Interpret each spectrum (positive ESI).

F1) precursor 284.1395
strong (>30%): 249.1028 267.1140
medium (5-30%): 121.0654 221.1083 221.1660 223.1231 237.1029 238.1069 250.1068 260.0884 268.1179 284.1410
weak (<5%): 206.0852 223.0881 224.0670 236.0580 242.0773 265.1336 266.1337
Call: Ion C16H18N3O2+, likely [M+H]+ of C16H17N3O2; structure open. Observed at 7.2 min.
Peak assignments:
  284.1410: C16H18N3O2+ precursor
  267.1140: C16H15N2O2+ (NH3 lost)
  249.1028: C16H13N2O+ (H2O + NH3 lost)
  237.1029: C15H13N2O+ (CH5NO lost)
  223.1231: C15H15N2+ (CH3NO2 lost)
  221.1083: C15H13N2+ (CH5NO2 lost)
  121.0654: C8H9O+

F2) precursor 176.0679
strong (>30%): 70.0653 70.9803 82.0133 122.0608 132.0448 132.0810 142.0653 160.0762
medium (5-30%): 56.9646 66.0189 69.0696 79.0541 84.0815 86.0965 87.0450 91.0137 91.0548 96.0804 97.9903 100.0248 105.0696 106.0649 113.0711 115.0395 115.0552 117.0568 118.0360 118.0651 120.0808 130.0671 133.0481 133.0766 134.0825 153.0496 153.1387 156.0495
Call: Ion formula C8H11NNaO2+; adduct and structure open. Another ion of the same compound would help confirm this. Observed at 8.3 min.

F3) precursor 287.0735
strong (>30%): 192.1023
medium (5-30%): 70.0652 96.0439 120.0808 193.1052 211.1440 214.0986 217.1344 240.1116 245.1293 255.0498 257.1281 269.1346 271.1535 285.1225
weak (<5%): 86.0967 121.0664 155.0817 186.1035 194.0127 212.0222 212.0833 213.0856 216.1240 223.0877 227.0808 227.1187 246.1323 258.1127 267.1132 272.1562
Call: Fragments with one fitting formula: 70.0652 C4H8N+. No formula scored well. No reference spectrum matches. Observed at 8.8 min.

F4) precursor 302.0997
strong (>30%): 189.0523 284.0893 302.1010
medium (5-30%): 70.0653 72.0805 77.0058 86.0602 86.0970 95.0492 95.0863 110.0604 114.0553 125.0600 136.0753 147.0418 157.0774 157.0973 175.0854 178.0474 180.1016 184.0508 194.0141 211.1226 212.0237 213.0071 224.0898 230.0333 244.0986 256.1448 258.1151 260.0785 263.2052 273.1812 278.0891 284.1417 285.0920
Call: Ion formula probably C14H17NNaO5+. Observed at 8.7 min.
Peak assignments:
  302.1010: C14H17NNaO5+ precursor
  284.0893: C14H15NNaO4+ (H2O lost)
  189.0523: C9H10NaO3+
  184.0508: C10H9NaO2+•
  180.1016: C10H14NO2+
  178.0474: C7H9NNaO3+
  147.0418: C7H8NaO2+
  136.0753: C8H10NO+
  125.0600: C7H9O2+
  114.0553: C5H8NO2+
  110.0604: C6H8NO+
  95.0863: C7H11+
  95.0492: C6H7O+
  86.0970: C5H12N+
  86.0602: C4H8NO+
  72.0805: C4H10N+
  70.0653: C4H8N+

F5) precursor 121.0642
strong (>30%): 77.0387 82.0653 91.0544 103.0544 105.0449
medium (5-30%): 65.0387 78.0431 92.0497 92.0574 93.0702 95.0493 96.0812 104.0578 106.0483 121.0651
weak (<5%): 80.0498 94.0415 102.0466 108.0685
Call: Ion formula C8H9O+; adduct and structure open. Observed at 7.4 min.
Peak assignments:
  121.0651: C8H9O+ precursor
  103.0544: C8H7+ (H2O lost)
  95.0493: C6H7O+ (C2H2 lost)
  93.0702: C7H9+ (CO lost)
  91.0544: C7H7+ (CH2O lost)
  77.0387: C6H5+ (C2H4O lost)
  65.0387: C5H5+ (C3H4O lost)

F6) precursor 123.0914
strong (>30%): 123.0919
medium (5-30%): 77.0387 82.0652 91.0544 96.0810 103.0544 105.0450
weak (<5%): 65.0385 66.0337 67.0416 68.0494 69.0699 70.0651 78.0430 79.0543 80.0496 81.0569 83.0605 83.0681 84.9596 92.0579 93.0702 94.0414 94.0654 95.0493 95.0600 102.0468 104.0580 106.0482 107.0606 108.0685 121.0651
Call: Ion formula C7H11N2+; adduct and structure open. Observed at 7.5 min.

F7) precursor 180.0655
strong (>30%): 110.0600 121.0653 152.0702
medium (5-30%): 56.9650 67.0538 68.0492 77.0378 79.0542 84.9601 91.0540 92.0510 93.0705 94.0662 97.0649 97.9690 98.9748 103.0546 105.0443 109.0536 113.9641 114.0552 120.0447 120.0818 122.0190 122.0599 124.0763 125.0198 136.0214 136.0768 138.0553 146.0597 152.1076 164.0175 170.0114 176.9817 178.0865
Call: Ion C9H10NO3+, likely [M+H]+ of C9H9NO3; structure open. Observed at 8.7 min.
Peak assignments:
  152.0702: C8H10NO2+ (CO lost)
  138.0553: C7H8NO2+ (C2H2O lost)
  136.0768: C8H10NO+ (CO2 lost)
  124.0763: C7H10NO+ (C2O2 lost)
  122.0599: C7H8NO+ (C2H2O2 lost)
  121.0653: C8H9O+ (CHNO2 lost)
  120.0447: C7H6NO+ (C2H4O2 lost)
  114.0552: C5H8NO2+ (C4H2O lost)
  110.0600: C6H8NO+ (C3H2O2 lost)
  103.0546: C8H7+ (CH3NO3 lost)
  97.0649: C6H9O+ (C3HNO2 lost)
  94.0662: C6H8N+ (C3H2O3 lost)
  93.0705: C7H9+ (C2HNO3 lost)
  91.0540: C7H7+ (C2H3NO3 lost)
  79.0542: C6H7+
  77.0378: C6H5+
  68.0492: C4H6N+
  67.0538: C5H7+

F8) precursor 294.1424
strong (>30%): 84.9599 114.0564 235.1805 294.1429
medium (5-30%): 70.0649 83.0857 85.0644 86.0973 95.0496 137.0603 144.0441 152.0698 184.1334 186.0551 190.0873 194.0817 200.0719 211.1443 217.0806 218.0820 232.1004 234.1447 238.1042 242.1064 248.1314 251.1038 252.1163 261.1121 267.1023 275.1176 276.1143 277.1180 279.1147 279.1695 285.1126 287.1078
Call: Fragments with one fitting formula: 137.0603 C8H9O2+, 95.0496 C6H7O+, 83.0857 C6H11+, 70.0649 C4H8N+. Commonly read as 70.0649 (proline immonium), though other structures fit. No formula scored well. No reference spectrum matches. Observed at 8.0 min.

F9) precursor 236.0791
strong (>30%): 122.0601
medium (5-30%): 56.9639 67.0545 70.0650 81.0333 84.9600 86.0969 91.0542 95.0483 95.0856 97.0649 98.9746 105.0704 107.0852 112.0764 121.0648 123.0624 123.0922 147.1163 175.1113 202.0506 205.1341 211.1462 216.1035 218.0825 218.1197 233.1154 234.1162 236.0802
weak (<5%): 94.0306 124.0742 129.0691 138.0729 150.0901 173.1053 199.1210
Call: Ion C12H11N3NaO+, likely [M+Na]+ of C12H11N3O; structure open. Another ion of the same compound would help confirm this. Observed at 8.4 min.
Peak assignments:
  236.0802: C12H11N3NaO+ precursor
  122.0601: C7H8NO+
  121.0648: C8H9O+
  105.0704: C8H9+
  97.0649: C6H9O+
  91.0542: C7H7+
  81.0333: C5H5O+
  70.0650: C4H8N+
  67.0545: C5H7+

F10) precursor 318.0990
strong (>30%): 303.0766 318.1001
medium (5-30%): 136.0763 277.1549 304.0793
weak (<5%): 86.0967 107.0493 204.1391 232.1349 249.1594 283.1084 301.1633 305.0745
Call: Ion formula probably C12H17N5NaO2S+. Another ion of the same compound would help confirm this. Observed at 7.6 min.
Peak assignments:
  318.1001: C12H17N5NaO2S+ precursor
  303.0766: C11H14N5NaO2S+•
  136.0763: C8H10NO+

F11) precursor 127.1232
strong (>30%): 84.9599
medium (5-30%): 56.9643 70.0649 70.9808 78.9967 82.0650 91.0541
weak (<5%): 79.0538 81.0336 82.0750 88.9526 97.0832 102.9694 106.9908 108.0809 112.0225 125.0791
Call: Fragments with one fitting formula: 82.0650 C5H8N+, 70.0649 C4H8N+. No formula scored well. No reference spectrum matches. Observed at 8.1 min.

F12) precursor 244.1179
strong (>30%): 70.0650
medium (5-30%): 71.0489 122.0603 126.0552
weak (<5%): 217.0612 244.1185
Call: Ion formula probably C11H18NO5+. Likely class: Carboxylic acids and derivatives. Observed at 8.4 min.
Peak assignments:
  244.1185: C11H18NO5+ precursor
  126.0552: C6H8NO2+
  122.0603: C7H8NO+
  71.0489: C4H7O+
  70.0650: C4H8N+

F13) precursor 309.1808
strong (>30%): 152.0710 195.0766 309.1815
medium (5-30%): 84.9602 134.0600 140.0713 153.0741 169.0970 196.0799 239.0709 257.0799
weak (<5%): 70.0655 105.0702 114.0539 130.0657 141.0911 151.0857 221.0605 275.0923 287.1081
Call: Candidate ion formulas, none certain: C16H25N2O4+ (score 0.87, explains 61%). If right, neutral C16H24N2O4, [M+H]+. Assuming C16H25N2O4+: fragments: 195.0766 C9H11N2O3+, 169.0970 C8H13N2O2+, 152.0710 C8H10NO2+, 141.0911 C8H13O2+, 140.0713 C7H10NO2+, 134.0600 C8H8NO+, 105.0702 C8H9+, 70.0655 C4H8N+. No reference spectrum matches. Observed at 8.2 min.

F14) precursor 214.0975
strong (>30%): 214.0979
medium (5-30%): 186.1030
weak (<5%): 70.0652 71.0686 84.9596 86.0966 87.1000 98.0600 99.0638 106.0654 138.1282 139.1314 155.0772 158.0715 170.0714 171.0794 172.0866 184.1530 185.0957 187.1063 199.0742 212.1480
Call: Ion C12H12N3O+, likely [M+H]+ of C12H11N3O; structure open. Observed at 8.4 min.
Peak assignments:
  214.0979: C12H12N3O+ precursor
  186.1030: C11H12N3+ (CO lost)
  172.0866: C10H10N3+ (C2H2O lost)
  158.0715: C9H8N3+ (C3H4O lost)
  106.0654: C7H8N+
  98.0600: C5H8NO+
  70.0652: C4H8N+

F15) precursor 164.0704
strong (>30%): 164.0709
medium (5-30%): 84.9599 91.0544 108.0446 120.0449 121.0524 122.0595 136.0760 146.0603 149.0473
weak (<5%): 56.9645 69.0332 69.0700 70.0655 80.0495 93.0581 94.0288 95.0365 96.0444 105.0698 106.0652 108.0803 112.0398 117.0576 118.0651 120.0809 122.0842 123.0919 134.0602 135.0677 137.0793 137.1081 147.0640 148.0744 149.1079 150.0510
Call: Ion C9H10NO2+, likely [M+H]+ of C9H9NO2; structure open. Observed at 7.9 min.
Peak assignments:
  164.0709: C9H10NO2+ precursor
  149.0473: C8H7NO2+•
  146.0603: C9H8NO+ (H2O lost)
  136.0760: C8H10NO+ (CO lost)
  134.0602: C8H8NO+ (CH2O lost)
  122.0595: C7H8NO+ (C2H2O lost)
  121.0524: C7H7NO+•
  120.0809: C8H10N+ (CO2 lost)
  120.0449: C7H6NO+ (C2H4O lost)
  118.0651: C8H8N+ (CH2O2 lost)
  112.0398: C5H6NO2+ (C4H4 lost)
  108.0446: C6H6NO+ (C3H4O lost)
  106.0652: C7H8N+ (C2H2O2 lost)
  105.0698: C8H9+ (CHNO2 lost)
  96.0444: C5H6NO+ (C4H4O lost)
  95.0365: C5H5NO+•
  91.0544: C7H7+ (C2H3NO2 lost)
  80.0495: C5H6N+ (C4H4O2 lost)

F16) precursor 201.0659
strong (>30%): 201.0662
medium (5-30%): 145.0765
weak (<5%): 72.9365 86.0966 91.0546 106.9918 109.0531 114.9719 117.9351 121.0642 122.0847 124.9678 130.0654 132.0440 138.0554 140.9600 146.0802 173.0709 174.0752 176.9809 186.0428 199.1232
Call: Ion formula probably C11H9N2O2+. Observed at 8.6 min.
Peak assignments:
  201.0662: C11H9N2O2+ precursor
  173.0709: C10H9N2O+ (CO lost)
  145.0765: C9H9N2+ (C2O2 lost)
  132.0440: C8H6NO+ (C3H3NO lost)
  130.0654: C9H8N+ (C2HNO2 lost)
  91.0546: C7H7+

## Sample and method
Organism: Streptomyces
MS platform: maXis
Study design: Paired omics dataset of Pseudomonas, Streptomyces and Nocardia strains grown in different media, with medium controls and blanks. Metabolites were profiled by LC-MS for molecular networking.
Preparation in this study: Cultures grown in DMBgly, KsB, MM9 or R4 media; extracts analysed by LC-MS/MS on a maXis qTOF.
Medium: R4
Strain: DH12
Data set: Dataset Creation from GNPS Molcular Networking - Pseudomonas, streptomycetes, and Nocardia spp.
